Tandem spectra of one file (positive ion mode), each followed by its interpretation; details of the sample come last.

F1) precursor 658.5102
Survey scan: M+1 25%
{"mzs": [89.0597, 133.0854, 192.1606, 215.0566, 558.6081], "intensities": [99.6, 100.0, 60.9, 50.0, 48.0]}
Tentative composition C33H72NO11+. A better scan would help confirm this. Eluted at 9.7 min. CE 30.
Peaks: m/z 133.0854 C6H13O3+; m/z 89.0597 C4H9O2+
Structure candidates for C33H68O11 [M+NH4]+, most likely first: 0.17 C13-Alcohol-10-ethoxylate, CCCCCCCCCCCCCOCCOCCOCCOCCOCCOCCOCCOCCOCCOCCO; 0.83 not listed

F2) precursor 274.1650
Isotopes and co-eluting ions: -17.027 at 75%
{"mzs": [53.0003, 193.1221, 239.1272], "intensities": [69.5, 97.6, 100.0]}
Tentative composition C13H24NO5+. A better scan would help confirm this. Eluted at 9.7 min. CE 30.
Peaks: m/z 239.1272 C13H19O4+; m/z 193.1221 C12H17O2+

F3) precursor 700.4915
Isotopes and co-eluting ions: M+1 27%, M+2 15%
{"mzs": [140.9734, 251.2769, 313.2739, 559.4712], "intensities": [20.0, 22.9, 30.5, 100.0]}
Tentative composition C38H71NO8P+. Class: Glycerophospholipids. Eluted at 9.7 min. CE 30.
Peaks: m/z 559.4712 C36H63O4+; m/z 313.2739 C19H37O3+

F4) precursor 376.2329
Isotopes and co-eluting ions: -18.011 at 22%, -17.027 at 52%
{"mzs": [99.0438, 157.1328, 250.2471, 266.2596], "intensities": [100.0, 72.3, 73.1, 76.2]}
Tentative composition C18H34NO7+. A better scan would help confirm this. Much of the strong signal is not assigned to this ion. Eluted at 9.7 min. CE 30.

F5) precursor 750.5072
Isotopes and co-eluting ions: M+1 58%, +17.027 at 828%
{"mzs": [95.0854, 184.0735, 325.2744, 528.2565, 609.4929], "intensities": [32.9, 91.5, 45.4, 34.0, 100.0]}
The ion is C42H73NO8P+. Eluted at 9.7 min. CE 30.

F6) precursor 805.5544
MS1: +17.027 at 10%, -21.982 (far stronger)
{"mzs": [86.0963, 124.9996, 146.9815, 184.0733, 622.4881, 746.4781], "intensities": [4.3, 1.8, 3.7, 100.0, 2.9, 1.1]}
A weak lead: PC 38:7, C46H78NO8P, [M+H]+. What was isolated is the M+1 isotope of that ion. Eluted at 9.7 min. CE 30.

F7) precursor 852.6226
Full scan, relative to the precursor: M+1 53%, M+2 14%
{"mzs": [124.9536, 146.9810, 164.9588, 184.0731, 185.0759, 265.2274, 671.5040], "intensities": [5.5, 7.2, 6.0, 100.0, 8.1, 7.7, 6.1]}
Tentative composition C47H87N3O8P+. This ion alone may not settle the call. Eluted at 9.7 min. CE 30.
Peaks: m/z 671.5040 C45H67O4+; m/z 265.2274 C16H29N2O+; m/z 184.0731 C5H15NO4P+; m/z 164.9588 C3H2O6P+

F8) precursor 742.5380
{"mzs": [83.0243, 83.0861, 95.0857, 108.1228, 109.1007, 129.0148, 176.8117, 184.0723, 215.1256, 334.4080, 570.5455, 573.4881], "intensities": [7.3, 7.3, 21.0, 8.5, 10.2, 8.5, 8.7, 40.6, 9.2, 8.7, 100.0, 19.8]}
Likely formula C41H76NO8P ([M+H]+, ion C41H77NO8P+). Class: Glycerophospholipids. The spectrum may be mixed. Eluted at 9.7 min. CE 30.
Peaks: m/z 573.4881 C37H65O4+; m/z 570.5455 C35H72NO4+; m/z 184.0723 C5H15NO4P+; m/z 109.1007 C8H13+; m/z 95.0857 C7H11+; m/z 83.0861 C6H11+
Structure candidates for C41H76NO8P [M+H]+, most likely first: 0.12 CCC=CCC=CCC=CCCCCCCCC(=O)OCC(COP(=O)(O)OCCN(C)C)OC(=O)CCCCCCCCCCCCCCC; 0.06 CCC=CCC=CCC=CCCCCCCCC(=O)OC(COC(=O)CCCCCCCCCCCCCCC)COP(=O)(O)OCCN(C)C; 0.82 not listed

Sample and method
Organism or sample type: Caenorhabditis elegans
Instrument: Thermo Orbitrap ID-X Tribrid
Sample metadata: material: whole worms (day 1 adults); medium: NGM plates with OP50, 51 mM NaCl; time: day 1 adult; genotype: wild type; method: positive mode lipidomics, C18; chromatography: Reversed phase; Thermo Accucore Vanquish C18+ UHPLC (100 x 2.1mm, 1.5um)
Project: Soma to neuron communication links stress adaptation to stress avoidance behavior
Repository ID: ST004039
